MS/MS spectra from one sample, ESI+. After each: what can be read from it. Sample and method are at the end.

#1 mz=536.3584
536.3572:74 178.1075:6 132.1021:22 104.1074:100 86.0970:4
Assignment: Ion formula C30H50NO7+; adduct and structure open. A better scan would help confirm this. Retention time: 589 s.
Peak formulas, by exact mass: m/z 536.3572 C30H50NO7+ (precursor) | m/z 178.1075 C7H16NO4+ | m/z 132.1021 C6H14NO2+ | m/z 104.1074 C5H14NO+ | m/z 86.0970 C5H12N+

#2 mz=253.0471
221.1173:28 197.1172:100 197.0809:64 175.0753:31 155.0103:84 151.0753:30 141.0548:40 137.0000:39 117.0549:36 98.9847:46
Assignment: By mass alone: 141.0548 C7H9O3+, 117.0549 C5H9O3+. Retention time: 589 s.

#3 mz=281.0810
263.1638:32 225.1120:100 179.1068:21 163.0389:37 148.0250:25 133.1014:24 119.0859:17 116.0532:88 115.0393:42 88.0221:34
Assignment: Ion formula C10H21N2OS3+; adduct and structure open. A better scan would help confirm this. Retention time: 590 s.

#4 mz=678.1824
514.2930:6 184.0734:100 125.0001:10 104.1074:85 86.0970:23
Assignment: By mass alone: 104.1074 C5H14NO+, 86.0970 C5H12N+. Retention time: 590 s.

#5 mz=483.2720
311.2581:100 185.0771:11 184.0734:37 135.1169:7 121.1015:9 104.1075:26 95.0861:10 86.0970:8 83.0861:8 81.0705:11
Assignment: By mass alone: 135.1169 C10H15+, 121.1015 C9H13+, 104.1075 C5H14NO+, 95.0861 C7H11+, 86.0970 C5H12N+, 83.0861 C6H11+, 81.0705 C6H9+. Retention time: 593 s.

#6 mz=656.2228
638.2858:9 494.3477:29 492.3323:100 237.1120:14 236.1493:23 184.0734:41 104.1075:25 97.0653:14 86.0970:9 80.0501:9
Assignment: By mass alone: 104.1075 C5H14NO+, 97.0653 C6H9O+, 86.0970 C5H12N+, 80.0501 C5H6N+. Retention time: 595 s.

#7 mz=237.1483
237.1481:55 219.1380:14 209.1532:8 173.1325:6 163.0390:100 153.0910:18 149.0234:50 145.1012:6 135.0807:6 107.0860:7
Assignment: Ion formula C14H21O3+; adduct and structure open. Much of the strong signal is not assigned to this ion. Retention time: 597 s.

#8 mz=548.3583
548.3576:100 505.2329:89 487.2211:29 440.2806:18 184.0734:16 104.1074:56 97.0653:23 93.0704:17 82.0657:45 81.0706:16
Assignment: By mass alone: 104.1074 C5H14NO+, 97.0653 C6H9O+, 93.0704 C7H9+, 82.0657 C5H8N+, 81.0706 C6H9+. Retention time: 597 s.

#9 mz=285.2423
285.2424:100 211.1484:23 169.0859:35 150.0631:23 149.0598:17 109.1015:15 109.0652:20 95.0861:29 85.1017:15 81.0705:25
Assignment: Ion formula probably C17H33O3+. Retention time: 598 s.
Peak formulas, by exact mass: m/z 285.2424 C17H33O3+ (precursor) | m/z 109.1015 C8H13+ | m/z 109.0652 C7H9O+ | m/z 95.0861 C7H11+ | m/z 85.1017 C6H13+ | m/z 81.0705 C6H9+

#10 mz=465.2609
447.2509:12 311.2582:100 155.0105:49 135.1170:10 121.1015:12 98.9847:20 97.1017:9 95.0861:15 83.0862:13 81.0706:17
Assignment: Ion formula probably C22H42O8P+. Retention time: 600 s.
Peak formulas, by exact mass: m/z 447.2509 C22H40O7P+ | m/z 311.2582 C19H35O3+ | m/z 155.0105 C3H8O5P+ | m/z 135.1170 C10H15+ | m/z 121.1015 C9H13+ | m/z 98.9847 H4O4P+ | m/z 97.1017 C7H13+ | m/z 95.0861 C7H11+ | m/z 83.0862 C6H11+ | m/z 81.0706 C6H9+

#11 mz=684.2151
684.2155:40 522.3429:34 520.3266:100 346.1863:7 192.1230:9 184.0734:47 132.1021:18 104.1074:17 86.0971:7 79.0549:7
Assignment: By mass alone: 132.1021 C6H14NO2+, 104.1074 C5H14NO+, 86.0971 C5H12N+, 79.0549 C6H7+. Retention time: 600 s.

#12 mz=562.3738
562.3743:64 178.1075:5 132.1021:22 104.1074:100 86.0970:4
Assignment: Ion formula probably C32H52NO7+. Retention time: 601 s.
Peak formulas, by exact mass: m/z 562.3743 C32H52NO7+ (precursor) | m/z 178.1075 C7H16NO4+ | m/z 132.1021 C6H14NO2+ | m/z 104.1074 C5H14NO+ | m/z 86.0970 C5H12N+

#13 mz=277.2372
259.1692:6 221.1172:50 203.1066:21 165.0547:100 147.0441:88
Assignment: Ion formula C15H33O4+; adduct and structure open. Much of the strong signal is not assigned to this ion. Retention time: 602 s.

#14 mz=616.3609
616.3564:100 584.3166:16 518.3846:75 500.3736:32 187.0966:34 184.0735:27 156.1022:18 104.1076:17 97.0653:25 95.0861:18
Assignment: Precursor loses H3PO4 to 518.3846. Candidate ion formulas, none certain: C31H55NO9P+ 0.87. If right, neutral C31H54NO9P, [M+H]+. If C31H55NO9P+: fragment formulas: 518.3846 C31H52NO5+, 187.0966 C9H15O4+, 184.0735 C5H15NO4P+, 156.1022 C8H14NO2+, 104.1076 C5H14NO+, 97.0653 C6H9O+, 95.0861 C7H11+. Retention time: 603 s.

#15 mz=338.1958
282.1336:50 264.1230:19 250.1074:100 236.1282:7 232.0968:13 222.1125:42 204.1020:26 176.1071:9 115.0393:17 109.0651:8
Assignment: C18H28NO5+; most likely C18H27NO5 as [M+H]+. No structure assigned. Retention time: 605 s.
Peak formulas, by exact mass: m/z 282.1336 C14H20NO5+ | m/z 264.1230 C14H18NO4+ | m/z 250.1074 C13H16NO4+ | m/z 236.1282 C13H18NO3+ | m/z 222.1125 C12H16NO3+ | m/z 204.1020 C12H14NO2+ | m/z 176.1071 C11H14NO+ | m/z 115.0393 C5H7O3+ | m/z 109.0651 C7H9O+

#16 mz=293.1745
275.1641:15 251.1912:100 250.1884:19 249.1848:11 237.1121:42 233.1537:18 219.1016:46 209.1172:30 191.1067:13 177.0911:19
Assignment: C17H25O4+; most likely C17H24O4 as [M+H]+. No structure assigned. Retention time: 606 s.
Peak formulas, by exact mass: m/z 275.1641 C17H23O3+ | m/z 249.1848 C16H25O2+ | m/z 237.1121 C13H17O4+ | m/z 233.1537 C15H21O2+ | m/z 219.1016 C13H15O3+ | m/z 209.1172 C12H17O3+ | m/z 191.1067 C12H15O2+ | m/z 177.0911 C11H13O2+

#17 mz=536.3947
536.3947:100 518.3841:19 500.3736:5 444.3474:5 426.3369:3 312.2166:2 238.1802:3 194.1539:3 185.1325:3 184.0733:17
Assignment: Unknown. Retention time: 607 s.

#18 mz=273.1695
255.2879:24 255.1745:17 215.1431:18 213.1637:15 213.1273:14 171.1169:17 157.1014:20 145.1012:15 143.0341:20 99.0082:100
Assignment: C14H25O5+; most likely C14H24O5 as [M+H]+. No structure assigned. Retention time: 607 s.
Peak formulas, by exact mass: m/z 171.1169 C13H15+ | m/z 157.1014 C12H13+ | m/z 143.0341 C6H7O4+ | m/z 99.0082 C4H3O3+

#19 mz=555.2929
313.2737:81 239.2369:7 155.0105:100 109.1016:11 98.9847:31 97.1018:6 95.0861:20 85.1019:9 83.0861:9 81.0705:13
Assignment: Likely the lipid LPI 16:0 (C25H49O12P, [M+H-H2O]+). Retention time: 607 s.
Peak formulas, by exact mass: m/z 313.2737 C19H37O3+ | m/z 239.2369 C16H31O+ | m/z 155.0105 C3H8O5P+ | m/z 109.1016 C8H13+ | m/z 98.9847 H4O4P+ | m/z 97.1018 C7H13+ | m/z 95.0861 C7H11+ | m/z 85.1019 C6H13+ | m/z 83.0861 C6H11+ | m/z 81.0705 C6H9+

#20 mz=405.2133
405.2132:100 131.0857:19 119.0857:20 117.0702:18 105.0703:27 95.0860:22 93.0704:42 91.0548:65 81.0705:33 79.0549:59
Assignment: Ion formula probably C20H29N4O5+. This spectrum alone may not be enough to confirm it. Retention time: 608 s.
Peak formulas, by exact mass: m/z 405.2132 C20H29N4O5+ (precursor) | m/z 131.0857 C10H11+ | m/z 119.0857 C9H11+ | m/z 117.0702 C9H9+ | m/z 105.0703 C8H9+ | m/z 95.0860 C7H11+ | m/z 93.0704 C7H9+ | m/z 91.0548 C7H7+ | m/z 81.0705 C6H9+ | m/z 79.0549 C6H7+

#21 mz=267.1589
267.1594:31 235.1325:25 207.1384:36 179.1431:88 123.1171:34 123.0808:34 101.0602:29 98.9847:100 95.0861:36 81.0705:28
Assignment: Ion formula C15H23O4+; adduct and structure open. Retention time: 609 s.
Peak formulas, by exact mass: m/z 267.1594 C15H23O4+ (precursor) | m/z 207.1384 C13H19O2+ | m/z 179.1431 C12H19O+ | m/z 123.1171 C9H15+ | m/z 123.0808 C8H11O+ | m/z 101.0602 C5H9O2+ | m/z 95.0861 C7H11+ | m/z 81.0705 C6H9+

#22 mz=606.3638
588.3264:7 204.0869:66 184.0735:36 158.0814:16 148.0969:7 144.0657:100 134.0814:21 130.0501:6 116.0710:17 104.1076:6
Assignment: Candidate ion formulas, none certain: C33H52NO9+ 0.78. If C33H52NO9+: main product ions: 204.0869 C8H14NO5+, 158.0814 C7H12NO3+. Retention time: 609 s.

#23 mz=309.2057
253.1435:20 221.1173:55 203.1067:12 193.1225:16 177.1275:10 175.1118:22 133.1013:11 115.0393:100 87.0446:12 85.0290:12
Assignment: C18H29O4+; most likely C18H28O4 as [M+H]+. No structure assigned. Retention time: 613 s.
Peak formulas, by exact mass: m/z 253.1435 C14H21O4+ | m/z 221.1173 C13H17O3+ | m/z 193.1225 C12H17O2+ | m/z 177.1275 C12H17O+ | m/z 175.1118 C12H15O+ | m/z 115.0393 C5H7O3+ | m/z 87.0446 C4H7O2+ | m/z 85.0290 C4H5O2+

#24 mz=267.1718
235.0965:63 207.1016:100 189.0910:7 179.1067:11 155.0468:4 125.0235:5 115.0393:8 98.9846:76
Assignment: [M+H]+ of C12H27O4P; best candidate, uncertain: Tributyl phosphate, CCCCOP(=O)(OCCCC)OCCCC. Much of the strong signal is not assigned to this ion. Retention time: 614 s.

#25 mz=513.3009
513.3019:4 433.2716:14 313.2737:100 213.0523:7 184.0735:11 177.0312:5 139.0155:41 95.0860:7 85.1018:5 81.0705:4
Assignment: By mass alone: 95.0860 C7H11+. Candidate ion formulas, none certain: C29H46NaO4S+ 0.11. Retention time: 615 s.

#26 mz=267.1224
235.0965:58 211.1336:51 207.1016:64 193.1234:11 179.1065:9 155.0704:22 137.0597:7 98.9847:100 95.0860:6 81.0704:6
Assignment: Ion formula probably C14H19O5+. Retention time: 615 s.
Peak formulas, by exact mass: m/z 235.0965 C13H15O4+ | m/z 211.1336 C12H19O3+ | m/z 207.1016 C12H15O3+ | m/z 193.1234 C12H17O2+ | m/z 179.1065 C11H15O2+ | m/z 155.0704 C8H11O3+ | m/z 137.0597 C8H9O2+ | m/z 95.0860 C7H11+ | m/z 81.0704 C6H9+

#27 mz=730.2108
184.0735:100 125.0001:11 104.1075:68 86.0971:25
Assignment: Candidate ion formulas, none certain: C36H37NNaO14+ 0.55. If right, neutral C36H37NO14, [M+Na]+. If C36H37NNaO14+: peaks explained: 184.0735 C10H11NNaO+, 104.1075 C5H14NO+, 86.0971 C5H12N+. Retention time: 616 s.

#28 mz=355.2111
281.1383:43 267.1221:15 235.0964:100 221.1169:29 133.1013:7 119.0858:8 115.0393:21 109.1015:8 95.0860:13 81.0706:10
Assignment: Ion formula probably C19H31O6+. This spectrum alone may not be enough to confirm it. Retention time: 617 s.
Peak formulas, by exact mass: m/z 281.1383 C15H21O5+ | m/z 221.1169 C13H17O3+ | m/z 119.0858 C9H11+ | m/z 115.0393 C5H7O3+ | m/z 109.1015 C8H13+ | m/z 95.0860 C7H11+ | m/z 81.0706 C6H9+

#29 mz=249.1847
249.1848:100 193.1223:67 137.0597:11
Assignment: [M+H]+ of C16H24O2, probably 3',5'-Bis(tert-butyl)-4'-hydroxyacetophenone, CC(=O)c1cc(C(C)(C)C)c(O)c(C(C)(C)C)c1. Retention time: 618 s.
Peak formulas, by exact mass: m/z 249.1848 C16H25O2+ (precursor) | m/z 193.1223 C12H17O2+ (piece *c1cc(C(C)=O)cc(C(C)(C)C)c1O) | m/z 137.0597 C8H9O2+
Structure candidates for C16H24O2 [M+H]+, most likely first: 3',5'-Bis(tert-butyl)-4'-hydroxyacetophenone, CC(=O)c1cc(C(C)(C)C)c(O)c(C(C)(C)C)c1 86% | 1-(3,5-dibutyl-4-hydroxyphenyl)ethanone, CCCCc1cc(C(C)=O)cc(CCCC)c1O 4% | something else 10%

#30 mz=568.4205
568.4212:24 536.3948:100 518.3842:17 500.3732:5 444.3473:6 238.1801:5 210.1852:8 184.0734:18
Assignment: Ion formula probably C32H58NO7+. Retention time: 618 s.
Peak formulas, by exact mass: m/z 568.4212 C32H58NO7+ (precursor) | m/z 536.3948 C31H54NO6+ | m/z 518.3842 C31H52NO5+ | m/z 238.1801 C14H24NO2+ | m/z 210.1852 C13H24NO+ | m/z 184.0734 C9H12O4+•

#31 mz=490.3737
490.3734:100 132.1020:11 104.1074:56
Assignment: Likely LDGCC 16:0, CCCCCCCCCCCCCCCC(=O)OCC(O)COC(OCC[N+](C)(C)C)C(=O)[O-] or a close isomer (C26H51NO7, [M+H]+). Retention time: 620 s.
Peak formulas, by exact mass: m/z 490.3734 C26H52NO7+ (precursor) | m/z 132.1020 C6H14NO2+ | m/z 104.1074 C5H14NO+
Structure candidates for C26H51NO7 [M+H]+, most likely first: LDGCC 16:0, CCCCCCCCCCCCCCCC(=O)OCC(O)COC(OCC[N+](C)(C)C)C(=O)[O-] 84% | something else 16%

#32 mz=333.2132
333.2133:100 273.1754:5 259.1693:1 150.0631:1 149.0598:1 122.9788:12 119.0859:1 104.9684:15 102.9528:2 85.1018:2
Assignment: By mass alone: 119.0859 C9H11+, 85.1018 C6H13+. Retention time: 621 s.

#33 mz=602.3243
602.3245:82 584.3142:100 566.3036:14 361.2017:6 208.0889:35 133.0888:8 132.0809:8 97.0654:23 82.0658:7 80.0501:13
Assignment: Precursor loses H2O to 584.3142, 2 H2O to 566.3036. Candidate ion formulas, none certain: C33H49NO7P+ 0.82. If right, neutral C33H48NO7P, [M+H]+. If C33H49NO7P+: main product ions: 584.3142 C33H47NO6P+, 566.3036 C33H45NO5P+, 132.0809 C9H10N+, 97.0654 C6H9O+, 82.0658 C5H8N+, 80.0501 C5H6N+. Retention time: 622 s.

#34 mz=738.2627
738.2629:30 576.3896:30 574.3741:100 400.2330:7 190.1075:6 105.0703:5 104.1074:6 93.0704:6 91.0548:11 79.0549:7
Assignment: By mass alone: 105.0703 C8H9+, 104.1074 C5H14NO+, 93.0704 C7H9+, 91.0548 C7H7+, 79.0549 C6H7+. Retention time: 623 s.

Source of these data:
Source given for the study: environmental samples
Instrument: Q Exactive
Study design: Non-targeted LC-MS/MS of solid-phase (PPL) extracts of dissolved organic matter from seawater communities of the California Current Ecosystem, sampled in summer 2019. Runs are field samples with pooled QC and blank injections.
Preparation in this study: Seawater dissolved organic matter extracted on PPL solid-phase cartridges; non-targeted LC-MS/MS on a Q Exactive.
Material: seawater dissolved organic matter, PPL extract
Extract: PPL solid-phase extraction
Setting: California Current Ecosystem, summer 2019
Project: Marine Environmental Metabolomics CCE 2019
